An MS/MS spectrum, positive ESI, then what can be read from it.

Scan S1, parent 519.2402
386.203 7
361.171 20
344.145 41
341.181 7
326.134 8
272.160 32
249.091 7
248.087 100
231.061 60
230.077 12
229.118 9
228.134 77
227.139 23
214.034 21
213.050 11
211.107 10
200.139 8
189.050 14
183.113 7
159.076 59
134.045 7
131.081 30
Likely formula C20H34N6O10 ([M+H]+, ion C20H35N6O10+). Retention time: 0.6 min.

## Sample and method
Organism: Streptomyces sp.
Acquired on: Q Exactive
Study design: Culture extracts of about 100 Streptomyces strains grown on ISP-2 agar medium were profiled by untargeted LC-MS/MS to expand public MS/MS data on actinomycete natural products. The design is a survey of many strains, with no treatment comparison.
This injection: time: 14 days; medium: ISP-2 agar; extract: methanol; method: C18 reversed phase, positive mode DDA, Q Exactive; material: culture extract
Project: 100 actinobacteria strains in ISP-2 media
Tags: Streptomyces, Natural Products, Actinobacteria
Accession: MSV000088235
